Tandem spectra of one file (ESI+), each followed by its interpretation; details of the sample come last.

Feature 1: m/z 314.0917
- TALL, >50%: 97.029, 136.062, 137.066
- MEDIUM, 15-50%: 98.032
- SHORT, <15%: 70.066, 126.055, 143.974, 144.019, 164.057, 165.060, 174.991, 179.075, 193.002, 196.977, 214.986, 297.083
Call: Likely 5'-Deoxy-5'-(methylsulfinyl)adenosine, C[S+]([O-])CC1OC(n2cnc3c(N)ncnc32)C(O)C1O or a close isomer (C11H15N5O4S, [M+H]+). Estimated probability 0.71. Retention time: 2.6 min.
Peak formulas, by exact mass: m/z 164.057 C6H6N5O+; m/z 136.062 C5H6N5+; m/z 97.029 C5H5O2+
Ranked candidates for C11H15N5O4S [M+H]+: 5'-Deoxy-5'-(methylsulfinyl)adenosine, C[S+]([O-])CC1OC(n2cnc3c(N)ncnc32)C(O)C1O (0.36); none of these (0.64)

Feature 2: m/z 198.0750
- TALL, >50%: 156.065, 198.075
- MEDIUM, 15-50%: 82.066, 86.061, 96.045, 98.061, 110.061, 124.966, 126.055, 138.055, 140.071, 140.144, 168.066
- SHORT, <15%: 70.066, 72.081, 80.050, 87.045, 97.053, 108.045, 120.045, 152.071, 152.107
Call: Precursor loses CH2O to 168.066, C2H2O to 156.065, CH2O2 to 152.071, C2H4O2 to 138.055. By mass alone: 168.066 C8H10NO3+, 156.065 C7H10NO3+, 152.071 C8H10NO2+, 140.071 C7H10NO2+, 138.055 C7H8NO2+, 126.055 C6H8NO2+, 110.061 C6H8NO+, 108.045 C6H6NO+, 98.061 C5H8NO+, 96.045 C5H6NO+, 87.045 C4H7O2+, 86.061 C4H8NO+, 82.066 C5H8N+, 80.050 C5H6N+. Retention time: 2.4 min.

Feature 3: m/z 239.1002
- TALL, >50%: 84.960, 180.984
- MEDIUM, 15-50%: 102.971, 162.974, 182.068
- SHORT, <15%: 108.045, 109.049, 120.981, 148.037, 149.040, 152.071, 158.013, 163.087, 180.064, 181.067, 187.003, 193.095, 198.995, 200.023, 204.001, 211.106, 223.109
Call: Ion formula C9H16N2NaO4+; adduct and structure open. This ion alone may not settle the call. Some main peaks are unassigned, so the spectrum may be mixed. Retention time: 2.2 min.

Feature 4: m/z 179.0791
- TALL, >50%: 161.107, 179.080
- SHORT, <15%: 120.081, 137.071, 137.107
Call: Ion formula probably C7H12N2NaO2+. This ion alone may not settle the call. Retention time: 3.0 min.

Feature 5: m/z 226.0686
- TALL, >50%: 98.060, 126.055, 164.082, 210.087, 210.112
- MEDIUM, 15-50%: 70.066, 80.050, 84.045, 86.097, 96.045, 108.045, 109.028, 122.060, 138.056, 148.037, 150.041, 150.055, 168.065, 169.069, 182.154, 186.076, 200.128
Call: Likely formula C8H13NO5 ([M+Na]+, ion C8H13NNaO5+). This ion alone may not settle the call. Estimated probability 0.77. Retention time: 3.0 min.
Peak formulas, by exact mass: m/z 186.076 C8H12NO4+; m/z 168.065 C8H10NO3+; m/z 150.055 C8H8NO2+; m/z 148.037 C6H7NNaO2+; m/z 138.056 C7H8NO2+; m/z 126.055 C6H8NO2+; m/z 122.060 C7H8NO+; m/z 109.028 C6H5O2+; m/z 108.045 C6H6NO+; m/z 98.060 C5H8NO+; m/z 96.045 C5H6NO+; m/z 86.097 C5H12N+; m/z 84.045 C4H6NO+; m/z 80.050 C5H6N+; m/z 70.066 C4H8N+

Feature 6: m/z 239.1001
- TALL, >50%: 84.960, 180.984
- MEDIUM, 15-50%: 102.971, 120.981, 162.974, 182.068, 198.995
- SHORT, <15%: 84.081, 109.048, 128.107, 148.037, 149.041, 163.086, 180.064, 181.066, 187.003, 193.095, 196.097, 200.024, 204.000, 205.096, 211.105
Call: Ion formula probably C9H16N2NaO4+. This ion alone may not settle the call. Some main peaks are unassigned, so the spectrum may be mixed. Retention time: 2.4 min.

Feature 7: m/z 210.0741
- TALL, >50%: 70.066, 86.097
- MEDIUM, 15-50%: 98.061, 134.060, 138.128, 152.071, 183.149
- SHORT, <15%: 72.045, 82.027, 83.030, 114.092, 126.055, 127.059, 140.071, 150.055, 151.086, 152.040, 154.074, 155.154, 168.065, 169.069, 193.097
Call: By mass alone: 152.071 C8H10NO2+, 140.071 C7H10NO2+, 126.055 C6H8NO2+, 114.092 C6H12NO+, 98.061 C5H8NO+, 86.097 C5H12N+. Retention time: 2.0 min.

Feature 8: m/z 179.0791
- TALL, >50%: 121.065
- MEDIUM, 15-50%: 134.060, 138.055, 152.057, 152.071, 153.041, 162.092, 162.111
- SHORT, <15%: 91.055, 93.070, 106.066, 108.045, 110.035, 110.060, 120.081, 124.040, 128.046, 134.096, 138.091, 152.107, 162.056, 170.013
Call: Ion formula C7H12N2NaO2+; adduct and structure open. This ion alone may not settle the call. Some main peaks are unassigned, so the spectrum may be mixed. Retention time: 3.1 min.

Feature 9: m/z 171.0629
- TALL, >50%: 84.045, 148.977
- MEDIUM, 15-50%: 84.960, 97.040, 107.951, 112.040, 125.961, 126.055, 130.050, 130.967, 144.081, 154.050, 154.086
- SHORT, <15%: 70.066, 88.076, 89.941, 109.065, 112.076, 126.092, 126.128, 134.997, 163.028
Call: By mass alone: 130.050 C5H8NO3+, 126.055 C6H8NO2+, 112.040 C5H6NO2+, 97.040 C4H5N2O+. Retention time: 3.1 min.

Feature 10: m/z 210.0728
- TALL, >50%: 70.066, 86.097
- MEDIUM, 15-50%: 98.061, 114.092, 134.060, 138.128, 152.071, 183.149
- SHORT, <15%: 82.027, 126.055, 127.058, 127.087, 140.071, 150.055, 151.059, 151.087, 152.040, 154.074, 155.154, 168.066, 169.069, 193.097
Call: By mass alone: 126.055 C6H8NO2+, 114.092 C6H12NO+, 98.061 C5H8NO+, 86.097 C5H12N+. Retention time: 2.0 min.

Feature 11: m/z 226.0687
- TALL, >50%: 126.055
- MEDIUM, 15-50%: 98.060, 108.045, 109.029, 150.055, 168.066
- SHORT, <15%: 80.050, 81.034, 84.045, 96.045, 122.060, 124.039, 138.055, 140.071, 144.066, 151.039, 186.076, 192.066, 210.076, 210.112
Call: Likely formula C8H13NO5 ([M+Na]+, ion C8H13NNaO5+). This ion alone may not settle the call. Estimated probability 0.74. Retention time: 2.4 min.
Peak formulas, by exact mass: m/z 186.076 C8H12NO4+; m/z 168.066 C8H10NO3+; m/z 151.039 C8H7O3+; m/z 150.055 C8H8NO2+; m/z 140.071 C7H10NO2+; m/z 138.055 C7H8NO2+; m/z 126.055 C6H8NO2+; m/z 122.060 C7H8NO+; m/z 109.029 C6H5O2+; m/z 108.045 C6H6NO+; m/z 98.060 C5H8NO+; m/z 96.045 C5H6NO+; m/z 81.034 C5H5O+; m/z 80.050 C5H6N+

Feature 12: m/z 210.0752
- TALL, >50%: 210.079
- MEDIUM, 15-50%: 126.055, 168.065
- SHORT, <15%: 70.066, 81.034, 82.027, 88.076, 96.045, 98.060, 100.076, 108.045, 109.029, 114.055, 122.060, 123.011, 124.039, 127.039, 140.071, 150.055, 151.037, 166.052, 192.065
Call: Precursor loses C2H2O to 168.065, C2H4O2 to 150.055. By mass alone: 168.065 C8H10NO3+, 150.055 C8H8NO2+, 126.055 C6H8NO2+, 124.039 C6H6NO2+, 122.060 C7H8NO+, 114.055 C5H8NO2+, 109.029 C6H5O2+, 108.045 C6H6NO+, 98.060 C5H8NO+, 96.045 C5H6NO+, 88.076 C4H10NO+, 81.034 C5H5O+. Retention time: 2.3 min.

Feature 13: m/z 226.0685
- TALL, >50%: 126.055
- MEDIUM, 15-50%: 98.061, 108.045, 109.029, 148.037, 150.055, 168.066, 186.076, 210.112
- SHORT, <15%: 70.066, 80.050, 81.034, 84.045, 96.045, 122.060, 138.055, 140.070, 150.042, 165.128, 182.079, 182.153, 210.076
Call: Likely formula C8H13NO5 ([M+Na]+, ion C8H13NNaO5+). This ion alone may not settle the call. Estimated probability 0.76. Retention time: 2.7 min.
Peak formulas, by exact mass: m/z 186.076 C8H12NO4+; m/z 182.079 C7H13NNaO3+; m/z 168.066 C8H10NO3+; m/z 150.055 C8H8NO2+; m/z 148.037 C6H7NNaO2+; m/z 140.070 C7H10NO2+; m/z 138.055 C7H8NO2+; m/z 126.055 C6H8NO2+; m/z 122.060 C7H8NO+; m/z 109.029 C6H5O2+; m/z 108.045 C6H6NO+; m/z 98.061 C5H8NO+; m/z 96.045 C5H6NO+; m/z 84.045 C4H6NO+; m/z 81.034 C5H5O+; m/z 80.050 C5H6N+; m/z 70.066 C4H8N+

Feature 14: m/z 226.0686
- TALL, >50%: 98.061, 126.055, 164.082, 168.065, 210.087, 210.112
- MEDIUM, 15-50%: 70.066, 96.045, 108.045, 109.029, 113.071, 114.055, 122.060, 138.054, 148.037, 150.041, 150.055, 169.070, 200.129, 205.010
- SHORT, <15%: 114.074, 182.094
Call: Likely formula C8H13NO5 ([M+Na]+, ion C8H13NNaO5+). This ion alone may not settle the call. Estimated probability 0.79. Retention time: 3.1 min.
Peak formulas, by exact mass: m/z 168.065 C8H10NO3+; m/z 150.055 C8H8NO2+; m/z 148.037 C6H7NNaO2+; m/z 138.054 C7H8NO2+; m/z 126.055 C6H8NO2+; m/z 122.060 C7H8NO+; m/z 114.055 C5H8NO2+; m/z 109.029 C6H5O2+; m/z 108.045 C6H6NO+; m/z 98.061 C5H8NO+; m/z 96.045 C5H6NO+; m/z 70.066 C4H8N+

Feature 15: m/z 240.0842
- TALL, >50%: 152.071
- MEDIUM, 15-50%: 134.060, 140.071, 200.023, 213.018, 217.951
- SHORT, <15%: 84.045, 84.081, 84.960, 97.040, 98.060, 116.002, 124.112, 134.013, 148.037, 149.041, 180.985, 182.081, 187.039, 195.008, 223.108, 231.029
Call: Likely formula C9H15NO5 ([M+Na]+, ion C9H15NNaO5+). This scan alone may not settle the call. Estimated probability 0.74. Retention time: 2.9 min.
Peak formulas, by exact mass: m/z 182.081 C9H12NO3+; m/z 152.071 C8H10NO2+; m/z 148.037 C6H7NNaO2+; m/z 140.071 C7H10NO2+; m/z 134.060 C8H8NO+; m/z 98.060 C5H8NO+; m/z 84.081 C5H10N+; m/z 84.045 C4H6NO+

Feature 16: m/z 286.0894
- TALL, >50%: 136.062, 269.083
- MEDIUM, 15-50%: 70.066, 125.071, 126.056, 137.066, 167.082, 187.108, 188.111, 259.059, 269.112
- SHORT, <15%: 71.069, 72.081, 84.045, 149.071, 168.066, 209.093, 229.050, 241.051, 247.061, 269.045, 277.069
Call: By mass alone: 167.082 C8H11N2O2+, 136.062 C5H6N5+, 126.056 C6H8NO2+, 125.071 C6H9N2O+, 84.045 C4H6NO+, 72.081 C4H10N+. Retention time: 2.7 min.

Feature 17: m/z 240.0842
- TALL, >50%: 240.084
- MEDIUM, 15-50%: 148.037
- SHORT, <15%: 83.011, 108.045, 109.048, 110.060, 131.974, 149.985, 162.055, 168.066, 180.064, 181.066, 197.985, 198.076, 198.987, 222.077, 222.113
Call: Likely formula C9H15NO5 ([M+Na]+, ion C9H15NNaO5+). Estimated probability 0.76. Retention time: 2.7 min.
Peak formulas, by exact mass: m/z 240.084 C9H15NNaO5+ (precursor); m/z 198.076 C9H12NO4+; m/z 180.064 C7H11NNaO3+; m/z 162.055 C9H8NO2+; m/z 148.037 C6H7NNaO2+; m/z 108.045 C6H6NO+; m/z 83.011 C2H4NaO2+

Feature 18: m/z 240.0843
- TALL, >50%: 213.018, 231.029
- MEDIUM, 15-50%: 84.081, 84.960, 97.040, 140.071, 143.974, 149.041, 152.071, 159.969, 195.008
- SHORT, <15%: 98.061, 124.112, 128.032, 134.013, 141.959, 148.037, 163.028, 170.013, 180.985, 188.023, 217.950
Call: By mass alone: 140.071 C7H10NO2+, 98.061 C5H8NO+, 97.040 C4H5N2O+, 84.081 C5H10N+. Retention time: 3.0 min.

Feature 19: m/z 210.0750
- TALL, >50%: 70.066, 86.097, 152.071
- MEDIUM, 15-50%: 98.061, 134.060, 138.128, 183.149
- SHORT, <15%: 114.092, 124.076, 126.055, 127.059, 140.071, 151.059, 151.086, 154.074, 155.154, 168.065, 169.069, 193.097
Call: By mass alone: 152.071 C8H10NO2+, 140.071 C7H10NO2+, 126.055 C6H8NO2+, 114.092 C6H12NO+, 98.061 C5H8NO+, 86.097 C5H12N+. Retention time: 2.2 min.

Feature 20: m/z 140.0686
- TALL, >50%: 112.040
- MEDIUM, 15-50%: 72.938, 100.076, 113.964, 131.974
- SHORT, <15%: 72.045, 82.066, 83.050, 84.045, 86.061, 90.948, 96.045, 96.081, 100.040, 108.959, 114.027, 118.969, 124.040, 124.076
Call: By mass alone: 100.076 C5H10NO+, 96.045 C5H6NO+. Retention time: 2.6 min.

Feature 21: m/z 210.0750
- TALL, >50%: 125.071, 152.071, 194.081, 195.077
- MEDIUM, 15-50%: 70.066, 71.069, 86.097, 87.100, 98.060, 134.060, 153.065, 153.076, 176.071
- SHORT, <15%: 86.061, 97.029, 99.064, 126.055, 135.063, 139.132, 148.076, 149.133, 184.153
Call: By mass alone: 153.076 C5H13O5+, 152.071 C8H10NO2+, 148.076 C9H10NO+, 126.055 C6H8NO2+, 98.060 C5H8NO+, 97.029 C5H5O2+, 86.097 C5H12N+, 86.061 C4H8NO+. Retention time: 2.2 min.

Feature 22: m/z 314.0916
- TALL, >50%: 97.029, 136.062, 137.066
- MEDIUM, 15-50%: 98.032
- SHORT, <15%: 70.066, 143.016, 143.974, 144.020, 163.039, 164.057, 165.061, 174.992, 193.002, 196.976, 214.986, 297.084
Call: Likely 5'-Deoxy-5'-(methylsulfinyl)adenosine, C[S+]([O-])CC1OC(n2cnc3c(N)ncnc32)C(O)C1O or a close isomer (C11H15N5O4S, [M+H]+). Estimated probability 0.71. Retention time: 2.5 min.
Peak formulas, by exact mass: m/z 214.986 C5H3N4O4S+; m/z 164.057 C6H6N5O+; m/z 143.016 C6H7O2S+; m/z 136.062 C5H6N5+; m/z 97.029 C5H5O2+
Ranked candidates for C11H15N5O4S [M+H]+: 5'-Deoxy-5'-(methylsulfinyl)adenosine, C[S+]([O-])CC1OC(n2cnc3c(N)ncnc32)C(O)C1O (0.35); none of these (0.65)

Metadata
Species: Streptomyces sp. 11-1-2
Instrument: Q Exactive
Sample: material: agar culture ethyl acetate extract; strain: 11-1-2; time: 14 days; genotype: wild type; medium: yeast extract-malt extract-starch agar
Title: Metabolomics of plant pathogen Streptomyces sp. 11-1-2
